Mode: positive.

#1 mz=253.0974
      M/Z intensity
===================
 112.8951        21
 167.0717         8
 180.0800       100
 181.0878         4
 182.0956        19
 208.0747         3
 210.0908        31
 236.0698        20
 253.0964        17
Tentatively Oxcarbazepine, NC(=O)N1c2ccccc2CC(=O)c2ccccc21 (C15H12N2O2, [M+H]+). Class: Benzazepines. Confidence 0.59. Retention 23 s.
Candidates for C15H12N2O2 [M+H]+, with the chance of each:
- Oxcarbazepine, NC(=O)N1c2ccccc2CC(=O)c2ccccc21 (0.59)
- Carbamazepine-10,11-epoxide, NC(=O)N1c2ccccc2C2OC2c2ccccc21 (0.19)
- something else (0.22)

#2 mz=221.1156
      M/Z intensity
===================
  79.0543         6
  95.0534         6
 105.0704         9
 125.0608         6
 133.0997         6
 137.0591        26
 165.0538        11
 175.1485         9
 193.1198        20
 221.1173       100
Tentative composition C13H17O3+. This spectrum alone may not be enough to confirm it. Retention 48 s.

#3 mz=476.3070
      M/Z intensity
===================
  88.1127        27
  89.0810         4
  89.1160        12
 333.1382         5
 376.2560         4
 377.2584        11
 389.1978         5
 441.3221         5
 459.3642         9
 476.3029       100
Fragments with one fitting formula: 88.1127 C5H14N+. Retention 49 s.

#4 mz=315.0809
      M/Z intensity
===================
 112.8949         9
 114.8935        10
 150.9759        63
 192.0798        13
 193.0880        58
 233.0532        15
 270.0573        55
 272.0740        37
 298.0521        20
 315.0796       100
[M+Na]+ of C10H16N2O8, probably EDTA, O=C(O)CN(CCN(CC(=O)O)CC(=O)O)CC(=O)O. Another ion of the same compound would help confirm this. Confidence 0.74. Retention 24 s.

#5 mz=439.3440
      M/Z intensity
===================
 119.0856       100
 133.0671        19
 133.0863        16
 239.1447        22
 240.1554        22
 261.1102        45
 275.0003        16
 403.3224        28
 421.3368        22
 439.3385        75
Losses from the precursor: 2 H2O to 403.3224. Fragments with one fitting formula: 133.0863 C6H13O3+, 119.0856 C9H11+. Retention 59 s.

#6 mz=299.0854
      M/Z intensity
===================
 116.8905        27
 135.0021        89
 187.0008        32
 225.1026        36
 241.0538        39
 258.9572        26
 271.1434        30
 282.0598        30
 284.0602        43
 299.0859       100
Tentative composition C16H15N2O2S+. Confidence 0.52. Retention 23 s.

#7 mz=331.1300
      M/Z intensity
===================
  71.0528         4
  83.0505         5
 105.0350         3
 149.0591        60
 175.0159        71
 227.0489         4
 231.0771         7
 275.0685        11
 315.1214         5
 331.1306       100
Formula candidates: C20H20NaO3+ (score 0.08, explains 57%). Losses from the precursor: C4H8 to 275.0685. Retention 43 s.

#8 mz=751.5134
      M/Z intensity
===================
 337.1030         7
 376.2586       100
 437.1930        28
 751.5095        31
Tentative composition C42H67N6O6+. Another ion of the same compound would help confirm this. Confidence 0.63. Retention 42 s.

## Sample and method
Species: Homo sapiens
Preparation in this study: Serum lipid extraction.
Study design: Serum lipidomics of patients with secondary progressive multiple sclerosis (SPMS) compared with benign multiple sclerosis (BMS). The aim is to find lipid biomarkers that distinguish SPMS from BMS. Pooled plasma, lipid standards and experiment pool runs serve as controls.
Sample: material: serum; method: LC-QTOF positive mode; clinical group: benign multiple sclerosis
Project: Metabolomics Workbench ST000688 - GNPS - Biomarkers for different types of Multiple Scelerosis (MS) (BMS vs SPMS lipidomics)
